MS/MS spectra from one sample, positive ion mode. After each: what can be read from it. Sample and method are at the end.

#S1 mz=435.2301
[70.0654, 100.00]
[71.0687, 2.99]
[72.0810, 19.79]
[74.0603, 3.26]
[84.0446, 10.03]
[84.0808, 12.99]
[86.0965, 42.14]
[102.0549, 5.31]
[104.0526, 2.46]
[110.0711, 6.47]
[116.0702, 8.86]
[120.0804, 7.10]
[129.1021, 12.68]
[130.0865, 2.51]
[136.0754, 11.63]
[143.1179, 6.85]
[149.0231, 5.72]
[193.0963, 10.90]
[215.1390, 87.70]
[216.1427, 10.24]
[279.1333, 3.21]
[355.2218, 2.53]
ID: Low-mass fragments fit 120.0804 C8H10N+, 116.0702 C5H10NO2+, 102.0549 C4H8NO2+, 86.0965 C5H12N+, 84.0808 C5H10N+, 84.0446 C4H6NO+, 72.0810 C4H10N+, 70.0654 C4H8N+. Formula candidates: C23H35N2O4S+ (score 0.25, explains 94%). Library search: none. Retention time: 115 s.

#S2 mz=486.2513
[70.0654, 85.99] C4H8N+
[72.0812, 22.78] C4H10N+
[84.0443, 20.25] C4H6NO+
[84.0809, 13.48] C5H10N+
[86.0964, 20.75] C5H12N+
[102.0550, 22.50] C4H8NO2+
[110.0712, 11.22] C5H8N3+
[116.0704, 14.93] C5H10NO2+
[120.0810, 3.21]
[129.0657, 23.65] C5H9N2O2+
[129.1018, 8.60] C6H13N2O+
[140.0673, 2.97]
[143.1178, 5.38] C7H15N2O+
[147.0763, 4.64] C5H11N2O3+
[187.1074, 14.36] C8H15N2O3+
[199.1444, 8.80] C10H19N2O2+
[229.1545, 100.00] C11H21N2O3+
[229.1893, 2.82]
[230.1576, 12.83]
[240.0973, 5.33] C10H14N3O4+
[245.1123, 9.19] C10H17N2O5+
[258.1074, 5.51] C10H16N3O5+
ID: Ion formula probably C21H36N5O8+. This scan alone may not settle the call. Retention time: 94 s.

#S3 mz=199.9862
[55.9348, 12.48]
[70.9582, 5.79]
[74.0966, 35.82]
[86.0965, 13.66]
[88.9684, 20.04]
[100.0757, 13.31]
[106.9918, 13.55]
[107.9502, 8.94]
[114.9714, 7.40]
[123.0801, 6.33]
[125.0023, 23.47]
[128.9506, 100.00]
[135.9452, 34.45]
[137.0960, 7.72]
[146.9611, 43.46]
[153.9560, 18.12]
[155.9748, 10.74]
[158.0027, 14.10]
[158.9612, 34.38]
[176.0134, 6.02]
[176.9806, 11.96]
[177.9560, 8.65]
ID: Probably not a sample metabolite as such: iron adduct ion, FeC5H8N2O3+. This scan alone may not settle the call. Retention time: 91 s.

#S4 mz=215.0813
[69.0701, 2.69]
[70.0654, 3.40]
[72.0807, 2.91]
[74.0965, 3.70]
[83.0856, 2.17]
[84.0808, 3.92]
[84.9595, 4.06]
[86.0962, 7.33]
[107.0488, 2.28]
[116.0528, 2.24]
[130.0649, 2.20]
[133.1010, 2.08]
[154.0640, 2.18]
[154.1227, 11.13]
[157.0256, 9.07]
[169.0758, 98.44] C11H9N2+ (loss of CH2O2)
[170.0789, 15.99]
[170.1179, 3.20]
[172.1331, 2.88]
[175.0540, 2.07]
[197.0706, 8.00] C12H9N2O+ (loss of H2O)
[215.0811, 100.00] precursor
ID: C12H11N2O2+; most likely C12H10N2O2 as [M+H]+. No structure assigned. Retention time: 104 s.
Chance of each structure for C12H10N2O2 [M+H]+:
4,9-dihydro-3H-pyrido[3,4-b]indole-3-carboxylic acid, O=C(O)C1Cc2c([nH]c3ccccc23)C=N1 (48%)
other (52%)

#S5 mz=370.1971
[70.0653, 17.77] C4H8N+
[72.0810, 7.07] C4H10N+
[84.0809, 6.81] C5H10N+
[86.0964, 15.54] C5H12N+
[95.0603, 7.97] C5H7N2+
[110.0712, 26.44] C5H8N3+
[112.0867, 2.65] C5H10N3+
[113.0706, 2.15]
[116.0704, 2.26]
[120.0807, 2.88] C8H10N+
[129.1021, 7.30] C6H13N2O+
[130.0861, 2.11]
[136.0754, 2.16]
[156.0764, 3.67] C6H10N3O2+
[157.1335, 2.82] C8H17N2O+
[215.1390, 12.60] C10H19N2O3+
[306.1794, 2.97] C16H24N3O3+ (loss of CH2O2 + H2O)
[309.1804, 3.45] C16H25N2O4+ (loss of CH3NO2)
[324.1913, 56.79] C16H26N3O4+ (loss of CH2O2)
[325.1961, 10.61]
[326.2091, 3.51] C16H28N3O4+ (loss of CO2)
[370.1969, 100.00] precursor
ID: Ion formula probably C17H28N3O6+. This ion alone may not settle the call. Retention time: 106 s.

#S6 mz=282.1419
[69.0702, 7.43] C5H9+
[70.0654, 13.02] C4H8N+
[84.0444, 3.24] C4H6NO+
[84.0808, 17.64] C5H10N+
[86.0964, 17.07] C5H12N+
[89.0597, 18.12] C4H9O2+
[95.0854, 8.81] C7H11+
[110.0715, 7.66] C5H8N3+
[116.0709, 3.57] C5H10NO2+
[120.0807, 21.75] C8H10N+
[123.0552, 50.10] C6H7N2O+
[124.0585, 7.79]
[129.1022, 12.43] C6H13N2O+
[133.0859, 3.42] C6H13O3+
[148.0505, 3.35] C7H6N3O+
[162.0548, 3.51] C9H8NO2+
[223.1078, 3.66] C11H15N2O3+ (loss of H6NNaO)
[241.0386, 12.35]
[259.0484, 14.60]
[264.0172, 9.63]
[265.0811, 3.38]
[282.1418, 100.00] precursor
ID: C11H21N3NaO4+; most likely C11H21N3O4 as [M+Na]+. No structure assigned. This ion alone may not settle the call. Retention time: 99 s.

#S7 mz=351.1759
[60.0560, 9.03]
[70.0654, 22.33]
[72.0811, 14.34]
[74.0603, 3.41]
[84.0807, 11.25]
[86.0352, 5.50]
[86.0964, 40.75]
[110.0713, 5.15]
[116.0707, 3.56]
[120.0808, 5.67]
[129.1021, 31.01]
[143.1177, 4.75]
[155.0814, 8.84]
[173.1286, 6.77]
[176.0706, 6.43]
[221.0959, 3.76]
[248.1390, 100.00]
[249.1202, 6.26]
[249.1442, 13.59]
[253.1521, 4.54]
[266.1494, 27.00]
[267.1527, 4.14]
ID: Low-mass fragments fit 120.0808 C8H10N+, 86.0964 C5H12N+, 84.0807 C5H10N+, 72.0811 C4H10N+, 70.0654 C4H8N+. Formula candidates: C15H31N2O3S2+ (score 0.08, explains 94%). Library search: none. Retention time: 107 s.

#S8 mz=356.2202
[69.0700, 3.17] C5H9+
[70.0653, 16.35] C4H8N+
[72.0810, 6.72] C4H10N+
[84.0443, 3.57] C4H6NO+
[84.0807, 5.72] C5H10N+
[86.0965, 17.22] C5H12N+
[95.0603, 7.59] C5H7N2+
[101.0706, 2.44] C4H9N2O+
[110.0711, 50.78] C5H8N3+
[111.0746, 2.43]
[112.0870, 5.83] C5H10N3+
[116.0703, 8.59] C5H10NO2+
[129.1022, 4.12] C6H13N2O+
[156.0767, 23.36] C6H10N3O2+
[196.1442, 3.17] C10H18N3O+
[197.1278, 3.15] C10H17N2O2+
[214.1548, 3.76] C10H20N3O2+
[229.1541, 7.76] C11H21N2O3+
[310.2116, 22.24] C16H28N3O3+ (loss of CH2O2)
[311.2139, 3.31]
[312.2281, 2.82] C16H30N3O3+ (loss of CO2)
[356.2176, 100.00] precursor
ID: C17H30N3O5+; most likely C17H29N3O5 as [M+H]+. No structure assigned. Retention time: 102 s.

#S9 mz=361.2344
[70.0652, 13.11] C4H8N+
[72.0811, 13.84] C4H10N+
[74.0602, 3.11]
[84.0445, 6.48] C4H6NO+
[84.0808, 72.66] C5H10N+
[86.0965, 100.00] C5H12N+
[87.0998, 7.63]
[102.0552, 3.15]
[110.0712, 7.46]
[116.0706, 5.92] C5H10NO2+
[129.1021, 14.01] C6H13N2O+
[130.0862, 50.78] C6H12NO2+
[172.1332, 14.39] C9H18NO2+
[199.1804, 26.46] C11H23N2O+
[200.1280, 13.32] C10H18NO3+
[200.1842, 6.76]
[227.1754, 9.44] C12H23N2O2+
[232.1541, 9.63] C11H22NO4+
[301.2115, 31.57] C15H29N2O4+ (loss of C2H4O2)
[302.2156, 3.63]
[307.1647, 6.83]
[361.2336, 69.58] precursor
ID: C17H33N2O6+; most likely C17H32N2O6 as [M+H]+. No structure assigned. Retention time: 97 s.

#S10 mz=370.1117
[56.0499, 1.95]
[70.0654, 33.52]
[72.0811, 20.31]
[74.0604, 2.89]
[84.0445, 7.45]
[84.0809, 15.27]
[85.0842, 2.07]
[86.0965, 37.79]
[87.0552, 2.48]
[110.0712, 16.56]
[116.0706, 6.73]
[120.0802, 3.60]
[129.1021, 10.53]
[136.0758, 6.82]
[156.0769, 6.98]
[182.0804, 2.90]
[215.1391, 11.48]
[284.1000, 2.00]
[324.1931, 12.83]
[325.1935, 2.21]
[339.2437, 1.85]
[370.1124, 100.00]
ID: Low-mass fragments fit 120.0802 C8H10N+, 116.0706 C5H10NO2+, 87.0552 C3H7N2O+, 86.0965 C5H12N+, 84.0809 C5H10N+, 84.0445 C4H6NO+, 74.0604 C3H8NO+, 72.0811 C4H10N+, 70.0654 C4H8N+, 56.0499 C3H6N+. No formula scored well. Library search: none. Retention time: 109 s.

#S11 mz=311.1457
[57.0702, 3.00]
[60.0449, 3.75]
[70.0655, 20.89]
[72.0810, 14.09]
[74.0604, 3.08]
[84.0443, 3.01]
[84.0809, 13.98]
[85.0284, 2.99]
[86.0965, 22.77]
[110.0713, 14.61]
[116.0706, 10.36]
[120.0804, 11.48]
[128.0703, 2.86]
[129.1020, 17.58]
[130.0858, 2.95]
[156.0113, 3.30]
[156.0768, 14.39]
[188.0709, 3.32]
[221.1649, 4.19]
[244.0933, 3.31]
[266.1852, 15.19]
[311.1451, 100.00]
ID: The ion at 156.0768 would be the monomer if this is a proton-bound dimer. Low-mass fragments fit 120.0804 C8H10N+, 116.0706 C5H10NO2+, 86.0965 C5H12N+, 85.0284 C4H5O2+, 84.0809 C5H10N+, 84.0443 C4H6NO+, 74.0604 C3H8NO+, 72.0810 C4H10N+, 70.0655 C4H8N+, 60.0449 C2H6NO+, 57.0702 C4H9+. No formula scored well. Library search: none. Retention time: 91 s.

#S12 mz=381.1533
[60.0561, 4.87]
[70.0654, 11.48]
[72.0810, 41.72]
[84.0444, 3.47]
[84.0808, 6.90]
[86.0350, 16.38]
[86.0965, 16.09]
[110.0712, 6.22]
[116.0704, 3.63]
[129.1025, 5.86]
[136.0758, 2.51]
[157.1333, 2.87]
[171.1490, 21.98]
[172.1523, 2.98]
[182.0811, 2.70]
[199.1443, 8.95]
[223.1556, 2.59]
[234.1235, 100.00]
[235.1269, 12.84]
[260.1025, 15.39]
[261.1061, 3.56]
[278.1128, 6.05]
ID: Low-mass fragments fit 129.1025 C6H13N2O+, 86.0965 C5H12N+, 84.0808 C5H10N+, 72.0810 C4H10N+, 70.0654 C4H8N+. No formula scored well. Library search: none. Retention time: 100 s.

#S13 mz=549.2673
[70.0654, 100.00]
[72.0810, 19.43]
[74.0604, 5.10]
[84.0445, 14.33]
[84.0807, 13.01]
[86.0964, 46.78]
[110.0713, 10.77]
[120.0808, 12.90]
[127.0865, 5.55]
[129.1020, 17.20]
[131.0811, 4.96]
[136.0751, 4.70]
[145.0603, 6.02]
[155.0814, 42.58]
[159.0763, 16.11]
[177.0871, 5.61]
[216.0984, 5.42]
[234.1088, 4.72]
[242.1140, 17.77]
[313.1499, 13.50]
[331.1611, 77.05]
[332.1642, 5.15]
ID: Low-mass fragments fit 145.0603 C5H9N2O3+, 120.0808 C8H10N+, 86.0964 C5H12N+, 84.0807 C5H10N+, 84.0445 C4H6NO+, 74.0604 C3H8NO+, 72.0810 C4H10N+, 70.0654 C4H8N+. No formula scored well. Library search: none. Retention time: 114 s.

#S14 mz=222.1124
[58.0656, 41.85] C3H8N+
[59.0734, 5.59]
[69.0701, 2.86] C5H9+
[70.0654, 2.66] C4H8N+
[84.0808, 5.98] C5H10N+
[86.0966, 15.45] C5H12N+
[90.9766, 21.70]
[91.0541, 10.47] C7H7+
[119.0490, 45.29] C8H7O+
[129.1016, 7.10]
[130.0648, 2.83] C9H8N+ (loss of C3H8O3)
[133.0646, 2.76] C9H9O+ (loss of C3H7NO2)
[135.0439, 11.32] C8H7O2+ (loss of C4H9NO)
[163.0388, 16.92] C9H7O3+ (loss of C3H9N)
[163.0750, 7.78] C10H11O2+ (loss of C2H5NO)
[174.9844, 2.67]
[176.0704, 3.49] C10H10NO2+ (loss of C2H6O)
[176.9803, 8.24]
[178.1225, 44.12] C11H16NO+ (loss of CO2)
[179.1255, 3.44]
[199.9957, 7.25]
[222.1124, 100.00] precursor
ID: Ion formula probably C12H16NO3+. Retention time: 93 s.

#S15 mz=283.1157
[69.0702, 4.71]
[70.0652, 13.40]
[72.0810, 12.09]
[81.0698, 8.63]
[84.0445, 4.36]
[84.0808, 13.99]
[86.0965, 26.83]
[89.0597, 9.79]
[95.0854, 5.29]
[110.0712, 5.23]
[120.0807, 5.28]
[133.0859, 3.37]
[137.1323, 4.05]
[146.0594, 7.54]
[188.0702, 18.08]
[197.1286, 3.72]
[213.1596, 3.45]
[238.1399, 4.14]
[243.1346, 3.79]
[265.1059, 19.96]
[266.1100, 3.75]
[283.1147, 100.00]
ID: Mass differences fit H2O to 265.1059. Low-mass fragments fit 137.1323 C10H17+, 120.0807 C8H10N+, 95.0854 C7H11+, 89.0597 C4H9O2+, 86.0965 C5H12N+, 84.0808 C5H10N+, 84.0445 C4H6NO+, 81.0698 C6H9+, 72.0810 C4H10N+, 70.0652 C4H8N+, 69.0702 C5H9+. No formula scored well. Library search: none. Retention time: 116 s.

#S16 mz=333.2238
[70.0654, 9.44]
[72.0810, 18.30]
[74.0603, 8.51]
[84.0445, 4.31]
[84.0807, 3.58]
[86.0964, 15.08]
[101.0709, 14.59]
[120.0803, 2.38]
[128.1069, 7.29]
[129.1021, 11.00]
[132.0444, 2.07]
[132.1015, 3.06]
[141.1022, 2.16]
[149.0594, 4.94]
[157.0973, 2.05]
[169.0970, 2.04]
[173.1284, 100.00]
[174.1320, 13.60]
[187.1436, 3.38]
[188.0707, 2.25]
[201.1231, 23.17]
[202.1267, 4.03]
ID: Low-mass fragments fit 101.0709 C4H9N2O+, 86.0964 C5H12N+, 74.0603 C3H8NO+, 72.0810 C4H10N+, 70.0654 C4H8N+. No formula scored well. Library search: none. Retention time: 108 s.

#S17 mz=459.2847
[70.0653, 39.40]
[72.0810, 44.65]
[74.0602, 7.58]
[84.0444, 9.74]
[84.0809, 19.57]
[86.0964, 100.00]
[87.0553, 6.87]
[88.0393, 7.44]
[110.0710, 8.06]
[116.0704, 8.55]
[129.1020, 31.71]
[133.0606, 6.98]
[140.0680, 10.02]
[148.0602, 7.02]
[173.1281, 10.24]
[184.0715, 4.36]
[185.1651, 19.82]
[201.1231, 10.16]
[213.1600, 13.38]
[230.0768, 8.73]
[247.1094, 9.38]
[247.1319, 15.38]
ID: Low-mass fragments fit 116.0704 C5H10NO2+, 88.0393 C3H6NO2+, 87.0553 C3H7N2O+, 86.0964 C5H12N+, 84.0809 C5H10N+, 84.0444 C4H6NO+, 74.0602 C3H8NO+, 72.0810 C4H10N+, 70.0653 C4H8N+. No formula scored well. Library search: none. Retention time: 107 s.

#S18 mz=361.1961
[70.0654, 22.18] C4H8N+
[72.0809, 20.29] C4H10N+
[84.0444, 9.92] C4H6NO+
[84.0808, 31.76] C5H10N+
[86.0965, 59.72] C5H12N+
[87.0999, 4.70]
[102.0548, 4.96] C4H8NO2+
[110.0712, 10.65]
[116.0703, 16.11] C5H10NO2+
[120.0807, 13.59] C8H10N+
[129.1019, 18.36] C6H13N2O+
[130.0862, 10.37] C6H12NO2+
[136.0752, 5.29] C8H10NO+
[164.1066, 11.21] C10H14NO+
[182.1182, 4.08] C10H16NO2+
[199.1806, 9.51] C11H23N2O+
[200.1278, 100.00] C10H18NO3+
[201.1315, 5.28]
[218.1384, 12.56] C10H20NO4+
[307.1647, 47.05] C16H23N2O4+ (loss of 3 H2O)
[325.1750, 21.62] C16H25N2O5+ (loss of 2 H2O)
[343.1860, 15.06] C16H27N2O6+ (loss of H2O)
ID: C16H29N2O7+; most likely C16H28N2O7 as [M+H]+. No structure assigned. Likely class: Carboxylic acids and derivatives. Retention time: 91 s.

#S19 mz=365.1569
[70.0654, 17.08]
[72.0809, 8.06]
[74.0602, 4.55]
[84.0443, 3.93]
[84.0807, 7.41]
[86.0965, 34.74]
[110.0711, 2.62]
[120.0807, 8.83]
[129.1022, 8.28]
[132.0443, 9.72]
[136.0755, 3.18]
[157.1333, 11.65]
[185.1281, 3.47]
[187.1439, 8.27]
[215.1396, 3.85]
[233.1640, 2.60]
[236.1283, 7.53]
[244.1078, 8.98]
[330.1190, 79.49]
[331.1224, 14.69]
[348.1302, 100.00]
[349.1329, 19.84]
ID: Mass differences fit NH3 to 348.1302, H2O + NH3 to 330.1190. Low-mass fragments fit 120.0807 C8H10N+, 86.0965 C5H12N+, 84.0807 C5H10N+, 72.0809 C4H10N+, 70.0654 C4H8N+. No formula scored well. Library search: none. Retention time: 110 s.

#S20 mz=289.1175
[70.0655, 19.90] C4H8N+
[72.0810, 49.44] C4H10N+
[84.0808, 13.39] C5H10N+
[86.0965, 34.96] C5H12N+
[90.9768, 20.95]
[110.0710, 4.42]
[120.0807, 9.10] C8H10N+
[129.1023, 12.41]
[132.1016, 12.90]
[170.0964, 48.68] C12H12N+
[180.0809, 18.31] C13H10N+
[188.0703, 9.60] C11H10NO2+
[189.1225, 7.34]
[198.0913, 9.93] C13H12NO+ (loss of C2H5NO3)
[210.0915, 12.92] C14H12NO+ (loss of CH5NO3)
[216.1020, 100.00] C13H14NO2+ (loss of C2H3NO2)
[217.1051, 11.83]
[226.0856, 10.93] C14H12NO2+ (loss of CH5NO2)
[272.0914, 45.80] C15H14NO4+ (loss of NH3)
[272.1851, 10.67]
[273.0945, 10.40]
[289.1170, 28.30] precursor
ID: C15H17N2O4+; most likely C15H16N2O4 as [M+H]+. No structure assigned. Retention time: 116 s.
Chance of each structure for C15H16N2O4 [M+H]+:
O=C(O)CCC1NC(C(=O)O)Cc2c1[nH]c1ccccc21 (27%)
other (73%)

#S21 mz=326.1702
[60.0560, 6.34]
[70.0655, 10.59] C4H8N+
[71.0857, 7.15] C5H11+
[72.0810, 5.61] C4H10N+
[83.0607, 4.00] C4H7N2+
[84.0809, 6.66] C5H10N+
[86.0966, 7.09] C5H12N+
[95.0604, 13.35] C5H7N2+
[110.0712, 19.37] C5H8N3+
[112.0868, 12.82] C5H10N3+
[116.0705, 3.67] C5H10NO2+
[129.1020, 4.67] C6H13N2O+
[152.0946, 7.01] C8H12N2O+•
[156.0768, 16.25] C6H10N3O2+
[213.1228, 4.13] C10H17N2O3+
[233.0365, 3.89]
[247.1181, 9.75]
[264.1704, 4.46] C14H22N3O2+ (loss of CH2O3)
[281.1485, 3.85] C14H21N2O4+ (loss of CH3NO)
[282.1813, 4.08] C14H24N3O3+ (loss of CO2)
[308.0260, 4.52]
[326.1702, 100.00] precursor
ID: C15H24N3O5+; most likely C15H23N3O5 as [M+H]+. No structure assigned. Retention time: 91 s.
Chance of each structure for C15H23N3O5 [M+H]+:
O=C(O)CCCCCCCC(=O)NC(Cc1cnc[nH]1)C(=O)O (in silico) (15%)
other (85%)

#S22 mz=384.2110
[60.0449, 3.69] C2H6NO+
[70.0653, 35.52] C4H8N+
[72.0810, 34.38] C4H10N+
[74.0602, 3.55] C3H8NO+
[84.0445, 10.32] C4H6NO+
[84.0808, 27.08] C5H10N+
[86.0965, 63.18] C5H12N+
[95.0600, 3.14] C5H7N2+
[110.0714, 21.22] C5H8N3+
[116.0704, 10.35] C5H10NO2+
[120.0805, 12.24] C8H10N+
[129.1020, 19.13] C6H13N2O+
[136.0753, 8.48] C8H10NO+
[140.0684, 14.92]
[156.0764, 17.14] C6H10N3O2+
[166.0864, 2.87] C9H12NO2+
[215.1403, 3.08] C10H19N2O3+
[293.1854, 19.38] C16H25N2O3+ (loss of C2H5NO3)
[338.2069, 35.79] C17H28N3O4+ (loss of CH2O2)
[339.2112, 3.59]
[366.2035, 2.93] C18H28N3O5+ (loss of H2O)
[384.2122, 100.00] precursor
ID: C18H30N3O6+; most likely C18H29N3O6 as [M+H]+. No structure assigned. Retention time: 107 s.
Chance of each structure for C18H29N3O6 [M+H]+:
CCCNC(=O)C1OC1C(=O)NC(C(=O)N1CCCC1C(=O)O)C(C)CC (19%)
other (81%)

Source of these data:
Organism or sample type: Mus musculus
MS platform: Q Exactive
This injection: method: C18 UHPLC, Q Exactive, positive mode; material: feces; strain: C57BL/6N
Project: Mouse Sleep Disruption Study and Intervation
Tags: Sleep Disruption
Accession: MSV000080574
